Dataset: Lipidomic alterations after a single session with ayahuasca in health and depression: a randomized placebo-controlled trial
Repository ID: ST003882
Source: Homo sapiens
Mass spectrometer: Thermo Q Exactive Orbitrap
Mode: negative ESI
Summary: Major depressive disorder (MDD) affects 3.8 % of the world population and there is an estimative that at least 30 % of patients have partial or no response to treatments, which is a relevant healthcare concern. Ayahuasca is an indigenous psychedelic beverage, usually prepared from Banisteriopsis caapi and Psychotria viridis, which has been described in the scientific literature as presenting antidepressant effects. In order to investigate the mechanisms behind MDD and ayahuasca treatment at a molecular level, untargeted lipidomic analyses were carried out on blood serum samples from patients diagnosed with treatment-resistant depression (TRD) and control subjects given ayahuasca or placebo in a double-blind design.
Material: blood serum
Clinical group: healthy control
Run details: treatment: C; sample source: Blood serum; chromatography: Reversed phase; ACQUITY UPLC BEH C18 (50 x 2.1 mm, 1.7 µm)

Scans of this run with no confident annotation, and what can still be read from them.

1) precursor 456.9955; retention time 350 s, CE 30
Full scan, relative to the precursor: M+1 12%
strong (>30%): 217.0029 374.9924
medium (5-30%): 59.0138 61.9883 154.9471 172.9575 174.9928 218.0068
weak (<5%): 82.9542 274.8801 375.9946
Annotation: Reads as metal adduct ion.

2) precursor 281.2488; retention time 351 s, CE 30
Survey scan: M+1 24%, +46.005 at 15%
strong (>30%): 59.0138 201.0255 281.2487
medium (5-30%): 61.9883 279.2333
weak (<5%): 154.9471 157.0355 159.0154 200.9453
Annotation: Best ion formula, uncertain: C18H33O2-.

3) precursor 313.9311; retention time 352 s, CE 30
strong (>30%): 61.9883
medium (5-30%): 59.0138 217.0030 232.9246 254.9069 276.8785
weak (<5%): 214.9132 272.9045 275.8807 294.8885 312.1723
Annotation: Probably not a sample metabolite as such: salt cluster ion, C2H8NO8SNa3K-.

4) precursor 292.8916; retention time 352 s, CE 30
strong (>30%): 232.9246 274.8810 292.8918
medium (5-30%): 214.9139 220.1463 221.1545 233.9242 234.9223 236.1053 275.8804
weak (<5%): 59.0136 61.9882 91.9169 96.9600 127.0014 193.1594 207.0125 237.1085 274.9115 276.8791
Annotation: Reads as inorganic or metal-containing ion.

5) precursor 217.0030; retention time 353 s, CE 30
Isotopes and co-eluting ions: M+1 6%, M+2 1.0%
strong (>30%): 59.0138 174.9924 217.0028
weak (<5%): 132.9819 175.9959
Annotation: Precursor loses C2H2O to 174.9924. Small ions: 59.0138 C2H3O2-. Formula: undetermined. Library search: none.

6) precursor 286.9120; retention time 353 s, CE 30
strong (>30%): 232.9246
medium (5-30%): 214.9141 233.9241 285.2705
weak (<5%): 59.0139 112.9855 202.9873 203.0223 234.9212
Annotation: Reads as inorganic or metal-containing ion.

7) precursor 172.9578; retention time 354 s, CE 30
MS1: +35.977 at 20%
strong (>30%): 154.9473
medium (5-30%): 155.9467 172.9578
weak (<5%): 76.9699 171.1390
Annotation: Precursor loses H2O to 154.9473. Ranked ion formulas (unconfirmed): C5H2ClN2OS- 0.61. If right, neutral C5H3ClN2OS, [M-H]-. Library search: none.

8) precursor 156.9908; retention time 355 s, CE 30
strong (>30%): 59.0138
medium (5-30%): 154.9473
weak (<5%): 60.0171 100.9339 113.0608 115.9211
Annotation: Precursor loses H3PO4 to 59.0138. Small ions: 59.0138 C2H3O2-. Formula: undetermined. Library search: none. The spectrum may be mixed.

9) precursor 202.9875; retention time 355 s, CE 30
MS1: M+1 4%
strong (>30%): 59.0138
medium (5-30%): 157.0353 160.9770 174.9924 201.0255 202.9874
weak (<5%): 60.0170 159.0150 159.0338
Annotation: Precursor loses CO to 174.9924. Ranked ion formulas (unconfirmed): C3H9O6P2- 0.62. If right, neutral C3H10O6P2, [M-H]-. If C3H9O6P2-: assigned ions: 174.9924 C2H9O5P2-, 160.9770 CH7O5P2-, 59.0138 C2H3O2-. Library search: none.

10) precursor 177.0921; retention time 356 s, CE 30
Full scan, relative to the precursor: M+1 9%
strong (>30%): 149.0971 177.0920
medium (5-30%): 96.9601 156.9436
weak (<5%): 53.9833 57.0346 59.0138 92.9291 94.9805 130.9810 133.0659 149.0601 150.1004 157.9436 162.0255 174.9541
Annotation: C11H13O2-; most likely C11H14O2 as [M-H]-. No structure assigned.

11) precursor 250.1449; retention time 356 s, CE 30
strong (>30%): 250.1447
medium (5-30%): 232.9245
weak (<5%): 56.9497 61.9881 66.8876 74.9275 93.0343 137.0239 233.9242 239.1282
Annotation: Best ion formula, uncertain: C14H20NO3-.

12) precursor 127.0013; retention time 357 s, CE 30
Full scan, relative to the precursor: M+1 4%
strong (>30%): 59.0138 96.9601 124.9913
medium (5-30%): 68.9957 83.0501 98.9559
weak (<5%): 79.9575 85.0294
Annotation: Small ions: 59.0138 C2H3O2-. Formula: undetermined. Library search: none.

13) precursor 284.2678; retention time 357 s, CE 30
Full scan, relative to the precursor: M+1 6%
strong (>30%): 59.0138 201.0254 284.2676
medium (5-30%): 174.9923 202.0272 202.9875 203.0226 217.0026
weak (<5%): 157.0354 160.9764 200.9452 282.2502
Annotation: Composition C18H35O2-; not identified further. The selected precursor is its M+1 isotope peak.

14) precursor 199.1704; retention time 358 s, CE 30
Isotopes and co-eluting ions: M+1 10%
strong (>30%): 59.0138 [C2H3O2-]
medium (5-30%): 157.0355 159.0148 199.1703 [precursor]
weak (<5%): 103.9767
Annotation: C12H23O2-; most likely C12H24O2 as [M-H]-. No structure assigned.

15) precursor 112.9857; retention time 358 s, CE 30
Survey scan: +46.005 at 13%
strong (>30%): 68.9957 [CF3- (loss of CO2)]
medium (5-30%): 112.9856 [precursor]
Annotation: [M-H]- of C2HF3O2; best candidate, uncertain: Trifluoroacetic acid, O=C(O)C(F)(F)F. Class: Carboxylic acids and derivatives.
Possible structures for C2HF3O2 [M-H]- (probability): Trifluoroacetic acid, O=C(O)C(F)(F)F, p=0.60 | 2,2-difluoro-2-hydroxyacetyl fluoride, O=C(F)C(O)(F)F, p=0.09 | difluoromethyl carbonofluoridate, O=C(F)OC(F)F, p=0.03 | not listed, p=0.28
